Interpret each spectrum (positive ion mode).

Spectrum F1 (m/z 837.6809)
**MAJOR, 10-100%** 146.9820 [C2H5NaO4P+] 654.6169 778.6088 [C44H86NNaO6P+ (C3H9N lost)]
**MINOR, 0-10%** 614.6237 632.6353 837.6833 [precursor]
Result: Probably SM 42:1;O2, C47H95N2O6P, as [M+Na]+. (p = 0.83). Eluted at 1458 s.

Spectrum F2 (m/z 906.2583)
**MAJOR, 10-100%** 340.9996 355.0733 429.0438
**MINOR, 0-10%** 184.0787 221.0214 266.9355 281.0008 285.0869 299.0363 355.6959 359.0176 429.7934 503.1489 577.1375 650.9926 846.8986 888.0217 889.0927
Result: Reads as siloxane background ion. A better scan would help confirm this. (p = 0.93). Eluted at 1460 s.

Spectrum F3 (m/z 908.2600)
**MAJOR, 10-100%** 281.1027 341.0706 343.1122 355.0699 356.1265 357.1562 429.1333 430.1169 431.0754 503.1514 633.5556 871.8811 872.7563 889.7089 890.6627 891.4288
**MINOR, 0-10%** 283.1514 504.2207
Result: Reads as siloxane background ion. A better scan would help confirm this. (p = 0.93). Eluted at 1460 s.

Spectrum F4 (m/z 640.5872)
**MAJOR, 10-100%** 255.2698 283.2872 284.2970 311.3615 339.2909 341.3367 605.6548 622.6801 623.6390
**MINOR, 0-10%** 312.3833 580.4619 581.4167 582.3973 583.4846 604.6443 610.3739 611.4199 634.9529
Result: Ion formula probably C39H78NO5+. Eluted at 1462 s.

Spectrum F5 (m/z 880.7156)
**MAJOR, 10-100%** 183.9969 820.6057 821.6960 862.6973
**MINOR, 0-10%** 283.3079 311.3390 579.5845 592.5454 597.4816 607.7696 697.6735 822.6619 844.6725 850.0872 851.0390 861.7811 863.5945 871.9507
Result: Ion formula probably C52H99NO7P+. A better scan would help confirm this. Eluted at 1467 s.

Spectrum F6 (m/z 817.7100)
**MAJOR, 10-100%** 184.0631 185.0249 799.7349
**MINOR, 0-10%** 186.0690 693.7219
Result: Ion formula probably C47H96N2O6P+. The selected precursor is its M+2 isotope peak. Eluted at 1468 s.

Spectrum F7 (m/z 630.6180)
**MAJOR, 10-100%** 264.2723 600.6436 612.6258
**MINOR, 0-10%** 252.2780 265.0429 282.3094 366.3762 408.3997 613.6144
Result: Reads as inorganic or metal-containing ion. A better scan would help confirm this. (p = 0.78). Eluted at 1471 s.

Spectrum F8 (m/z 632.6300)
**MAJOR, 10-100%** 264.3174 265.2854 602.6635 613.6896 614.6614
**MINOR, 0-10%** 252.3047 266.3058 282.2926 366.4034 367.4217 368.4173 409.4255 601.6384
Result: Reads as inorganic or metal-containing ion. A better scan would help confirm this. (p = 0.78). Eluted at 1471 s.

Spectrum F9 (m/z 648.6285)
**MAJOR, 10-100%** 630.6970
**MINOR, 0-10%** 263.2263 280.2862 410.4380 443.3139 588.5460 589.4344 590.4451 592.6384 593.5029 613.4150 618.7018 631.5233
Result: Ion formula C42H82NO3+; adduct and structure open. A better scan would help confirm this. Some main peaks are unassigned, so the spectrum may be mixed. Eluted at 1473 s.

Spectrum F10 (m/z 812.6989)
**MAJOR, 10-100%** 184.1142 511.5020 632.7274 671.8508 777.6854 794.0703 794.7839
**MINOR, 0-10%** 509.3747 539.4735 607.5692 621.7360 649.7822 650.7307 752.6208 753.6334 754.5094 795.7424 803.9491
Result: Ion formula probably C48H94NO8+. A better scan would help confirm this. Some main peaks are unassigned, so the spectrum may be mixed. Eluted at 1479 s.

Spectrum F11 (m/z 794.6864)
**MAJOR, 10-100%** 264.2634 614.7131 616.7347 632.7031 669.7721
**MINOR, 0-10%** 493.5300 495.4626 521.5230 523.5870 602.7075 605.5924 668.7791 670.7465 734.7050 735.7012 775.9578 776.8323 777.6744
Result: Ion formula C48H92NO7+; adduct and structure open. A better scan would help confirm this. Some main peaks are unassigned, so the spectrum may be mixed. Eluted at 1480 s.

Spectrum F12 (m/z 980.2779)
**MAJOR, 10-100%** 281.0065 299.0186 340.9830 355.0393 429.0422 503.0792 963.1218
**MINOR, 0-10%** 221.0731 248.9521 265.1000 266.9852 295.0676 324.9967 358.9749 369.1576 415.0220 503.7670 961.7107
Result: Reads as siloxane background ion. A better scan would help confirm this. (p = 0.93). Eluted at 1481 s.

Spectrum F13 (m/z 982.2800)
**MAJOR, 10-100%** 281.0632 282.1033 [C21H14O+•] 283.0425 299.0598 [C9H15O11+] 341.0547 342.0578 343.0456 [C17H11O8+] 355.1285 356.0903 [C22H14NO4+] 357.0901 429.1491 [C30H21O3+] 430.1162 431.1131 [C25H19O7+] 503.0988 [C27H19O10+] 504.1861 [C25H30NO10+] 505.1421 965.2120
**MINOR, 0-10%** 267.0447
Result: Ion formula probably C43H52NO25+. A better scan would help confirm this. (p = 0.75). Eluted at 1481 s.

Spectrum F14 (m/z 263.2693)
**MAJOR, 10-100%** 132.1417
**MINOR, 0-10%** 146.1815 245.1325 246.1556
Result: Ion formula probably C14H35N2O2+. A better scan would help confirm this. Some main peaks are unassigned, so the spectrum may be mixed. Eluted at 1487 s.

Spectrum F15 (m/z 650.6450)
**MAJOR, 10-100%** 266.2847 [C18H36N+] 284.2953 [C18H38NO+] 632.6350 [C42H82NO2+ (H2O lost)]
**MINOR, 0-10%** 95.0854 97.1010 109.1012 123.1170 254.2848 268.3002 302.3058 [C18H40NO2+] 349.3469 366.3734 614.6240 [C42H80NO+ (2 H2O lost)] 650.6465 [precursor]
Result: Tentatively the lipid Cer 42:1;O2 (C42H83NO3, [M+H]+). (p = 0.67). Eluted at 1489 s.

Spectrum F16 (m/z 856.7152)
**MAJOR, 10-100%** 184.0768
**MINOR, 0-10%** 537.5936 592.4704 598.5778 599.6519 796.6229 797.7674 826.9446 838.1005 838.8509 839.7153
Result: Ion formula C50H99NO7P+; adduct and structure open. A better scan would help confirm this. Eluted at 1490 s.

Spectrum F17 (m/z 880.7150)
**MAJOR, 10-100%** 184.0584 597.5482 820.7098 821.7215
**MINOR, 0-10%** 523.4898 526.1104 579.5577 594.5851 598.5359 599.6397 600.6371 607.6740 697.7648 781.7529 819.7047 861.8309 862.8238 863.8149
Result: Ion formula probably C52H99NO7P+. A better scan would help confirm this. Eluted at 1494 s.

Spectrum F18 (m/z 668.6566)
**MAJOR, 10-100%** 264.2689 [C18H34N+] 265.2528 [C18H33O+] 282.2796 [C18H36NO+] 283.2636 [C18H35O2+] 300.2901 [C18H38NO2+] 311.2948 [C20H39O2+] 318.3006 [C18H40NO3+] 368.3893 [C24H50NO+] 632.6353 [C42H82NO2+ (2 H2O lost)] 650.6452 [C42H84NO3+ (H2O lost)]
**MINOR, 0-10%** 95.0854 [C7H11+] 97.1010 109.1012 123.1171 252.2690 [C17H34N+] 270.2794 310.3102 312.2983
Result: Probably Cer 42:0;O3, C42H85NO4, as [M+H]+. (p = 0.75). Eluted at 1494 s.

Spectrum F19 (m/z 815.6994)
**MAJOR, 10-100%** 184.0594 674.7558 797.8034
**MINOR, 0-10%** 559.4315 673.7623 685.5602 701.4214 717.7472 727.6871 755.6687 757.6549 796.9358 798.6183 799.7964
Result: Ion formula probably C47H96N2O6P+. Eluted at 1498 s.

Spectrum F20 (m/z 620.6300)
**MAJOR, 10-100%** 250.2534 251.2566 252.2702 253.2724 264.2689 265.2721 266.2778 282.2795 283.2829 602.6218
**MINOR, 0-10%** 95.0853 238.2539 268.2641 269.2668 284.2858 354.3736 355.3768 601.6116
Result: Reads as inorganic or metal-containing ion. A better scan would help confirm this. (p = 0.78). Eluted at 1501 s.

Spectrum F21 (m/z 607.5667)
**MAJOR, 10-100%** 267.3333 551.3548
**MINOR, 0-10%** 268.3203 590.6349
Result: Ion formula C39H75O4+; adduct and structure open. A better scan would help confirm this. Eluted at 1505 s.

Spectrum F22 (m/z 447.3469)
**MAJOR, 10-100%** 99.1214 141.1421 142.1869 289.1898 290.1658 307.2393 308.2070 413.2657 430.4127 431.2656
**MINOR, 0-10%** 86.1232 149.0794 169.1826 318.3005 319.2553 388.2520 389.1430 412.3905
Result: Ion formula probably C28H47O4+. A better scan would help confirm this. Some main peaks are unassigned, so the spectrum may be mixed. Eluted at 1506 s.

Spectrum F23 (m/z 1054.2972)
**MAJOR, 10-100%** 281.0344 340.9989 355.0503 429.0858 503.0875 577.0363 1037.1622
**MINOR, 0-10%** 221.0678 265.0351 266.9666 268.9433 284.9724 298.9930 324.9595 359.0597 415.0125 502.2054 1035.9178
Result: Reads as siloxane background ion. A better scan would help confirm this. (p = 0.93). Eluted at 1508 s.

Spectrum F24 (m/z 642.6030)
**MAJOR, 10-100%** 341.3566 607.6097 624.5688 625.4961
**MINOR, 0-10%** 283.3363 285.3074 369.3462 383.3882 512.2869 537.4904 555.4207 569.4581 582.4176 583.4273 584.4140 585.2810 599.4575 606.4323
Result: Ion formula probably C39H80NO5+. Eluted at 1512 s.

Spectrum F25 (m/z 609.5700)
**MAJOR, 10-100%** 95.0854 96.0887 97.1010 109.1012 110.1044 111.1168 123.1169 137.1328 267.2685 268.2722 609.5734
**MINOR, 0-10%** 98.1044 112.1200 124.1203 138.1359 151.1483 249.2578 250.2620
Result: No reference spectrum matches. Formula candidates: C41H73N2O+ 0.14. Low-mass fragments fit 151.1483 C11H19+, 137.1328 C10H17+, 123.1169 C9H15+, 111.1168 C8H15+, 109.1012 C8H13+, 97.1010 C7H13+, 95.0854 C7H11+. Eluted at 1512 s.

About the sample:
Mass spectrometer: LTQ Velos ETD
Sample: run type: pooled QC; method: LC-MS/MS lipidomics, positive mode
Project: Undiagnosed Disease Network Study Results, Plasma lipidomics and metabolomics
